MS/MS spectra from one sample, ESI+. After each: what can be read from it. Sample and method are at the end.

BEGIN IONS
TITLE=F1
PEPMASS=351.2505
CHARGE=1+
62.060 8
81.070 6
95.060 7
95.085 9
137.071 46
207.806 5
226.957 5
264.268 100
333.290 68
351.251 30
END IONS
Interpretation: By mass alone: 137.071 C7H9N2O+, 95.085 C7H11+, 95.060 C5H7N2+, 81.070 C6H9+, 62.060 C2H8NO+. tR 7.3 min.

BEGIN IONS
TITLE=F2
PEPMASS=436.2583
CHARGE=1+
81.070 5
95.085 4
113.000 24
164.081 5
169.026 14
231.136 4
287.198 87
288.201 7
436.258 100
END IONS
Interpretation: By mass alone: 164.081 C8H10N3O+, 81.070 C6H9+. tR 7.8 min.

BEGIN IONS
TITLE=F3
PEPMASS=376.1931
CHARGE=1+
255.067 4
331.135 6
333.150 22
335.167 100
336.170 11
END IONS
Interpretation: Tentative formulas, best first: C21H30NO3S+ (60% of fragment height). If right, neutral C21H29NO3S, [M+H]+. tR 7.9 min.

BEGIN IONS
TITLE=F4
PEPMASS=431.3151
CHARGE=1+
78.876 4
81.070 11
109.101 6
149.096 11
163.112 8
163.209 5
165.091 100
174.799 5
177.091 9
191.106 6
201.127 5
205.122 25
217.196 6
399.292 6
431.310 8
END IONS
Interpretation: Main product ions: 205.122 C13H17O2+, 177.091 C11H13O2+, 165.091 C10H13O2+, 163.112 C11H15O+, 149.096 C10H13O+, 81.070 C6H9+. Ion C27H43O4+, likely [M+H]+ of C27H42O4; structure open. Confidence 0.71. tR 8.0 min.
Candidates for C27H42O4 [M+H]+, with the chance of each: COC(=O)CCC(C)=CCCC(C)CCCC1(C)CCc2c(C)c(O)c(C)c(C)c2O1 (in silico) (0.14); Cc1c(C)c2c(c(C)c1OCCC(=O)O)CCC(C)(C=CCC(C)CCCC(C)C)O2 (0.08); something else (0.78)

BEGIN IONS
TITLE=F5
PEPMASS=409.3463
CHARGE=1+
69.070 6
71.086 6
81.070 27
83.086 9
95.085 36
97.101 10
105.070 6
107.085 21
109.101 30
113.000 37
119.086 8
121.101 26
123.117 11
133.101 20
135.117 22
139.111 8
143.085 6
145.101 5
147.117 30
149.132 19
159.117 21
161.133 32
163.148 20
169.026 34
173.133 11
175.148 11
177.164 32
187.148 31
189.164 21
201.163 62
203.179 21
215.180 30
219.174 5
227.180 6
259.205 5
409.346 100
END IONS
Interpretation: Composition C29H45O+; not identified further. A better scan would help confirm this. Confidence 0.97. tR 8.1 min.

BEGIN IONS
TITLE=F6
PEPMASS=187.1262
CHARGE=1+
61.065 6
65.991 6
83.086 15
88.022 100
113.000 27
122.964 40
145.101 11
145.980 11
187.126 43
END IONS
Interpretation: Ion formula probably C9H19N2S+. The call may need more than this one scan. Confidence 0.71. tR 8.2 min.
Candidates for C9H18N2S [M+H]+, with the chance of each: 3-cyclohexyl-1,1-dimethylthiourea, CN(C)C(=S)NC1CCCCC1 (0.38); something else (0.62)

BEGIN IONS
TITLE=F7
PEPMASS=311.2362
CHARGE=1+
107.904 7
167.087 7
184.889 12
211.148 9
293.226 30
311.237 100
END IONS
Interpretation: Fragments: 293.226 C22H29+, 211.148 C16H19+. Ion formula probably C22H31O+. Confidence 0.89. tR 8.6 min.
Candidates, with the chance of each: CC12CCC(O)CC1CCC1C2CCC23CC=CC(=O)C2CCC13 as [M+H-H2O]+ (0.24); CC12CCC(O)CC1CCC1C2CCC23C=CC(=O)CC2CCC13 as [M+H-H2O]+ (0.04); C=C1C=CCCCCCC(CCC)CC(=O)c2ccccc2C1 as [M+H]+ (0.04); something else (0.68)

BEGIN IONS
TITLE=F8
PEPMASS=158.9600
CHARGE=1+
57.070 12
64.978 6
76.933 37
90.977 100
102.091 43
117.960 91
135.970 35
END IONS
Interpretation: Likely inorganic or metal-containing ion. Confidence 0.80. tR 8.7 min.

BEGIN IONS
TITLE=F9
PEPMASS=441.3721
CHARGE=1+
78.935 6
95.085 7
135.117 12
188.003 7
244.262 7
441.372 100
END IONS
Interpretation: Assigned ions: 135.117 C10H15+, 95.085 C7H11+. Composition C30H49O2+; not identified further. tR 8.8 min.

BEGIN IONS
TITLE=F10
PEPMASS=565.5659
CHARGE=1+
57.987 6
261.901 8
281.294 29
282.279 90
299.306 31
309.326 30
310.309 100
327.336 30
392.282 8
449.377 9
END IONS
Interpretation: Likely N-[2-(hexadecanoylamino)ethyl]octadecanamide, CCCCCCCCCCCCCCCCCC(=O)NCCNC(=O)CCCCCCCCCCCCCCC or a close isomer (C36H72N2O2, [M+H]+). Class: Fatty Acyls. Confidence 0.73. tR 10.1 min.
Candidates for C36H72N2O2 [M+H]+, with the chance of each: N-[2-(hexadecanoylamino)ethyl]octadecanamide, CCCCCCCCCCCCCCCCCC(=O)NCCNC(=O)CCCCCCCCCCCCCCC (0.73); something else (0.27)

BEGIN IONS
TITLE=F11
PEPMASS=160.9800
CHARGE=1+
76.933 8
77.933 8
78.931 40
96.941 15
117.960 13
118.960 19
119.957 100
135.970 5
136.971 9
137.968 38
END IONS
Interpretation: Likely inorganic or metal-containing ion. Confidence 0.80. tR 12.0 min.

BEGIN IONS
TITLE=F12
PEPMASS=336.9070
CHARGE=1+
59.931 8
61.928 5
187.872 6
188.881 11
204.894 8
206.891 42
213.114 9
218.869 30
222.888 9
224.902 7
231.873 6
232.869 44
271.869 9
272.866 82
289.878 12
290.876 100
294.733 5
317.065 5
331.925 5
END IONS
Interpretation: Likely inorganic or metal-containing ion. Confidence 0.80. tR 12.0 min.

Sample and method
Organism or sample type: Homo sapiens
Instrument: Q Exactive
Preparation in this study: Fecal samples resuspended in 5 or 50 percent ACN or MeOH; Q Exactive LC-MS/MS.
Extract: 50% methanol
Material: feces
Study: Fecal characterization test dataset
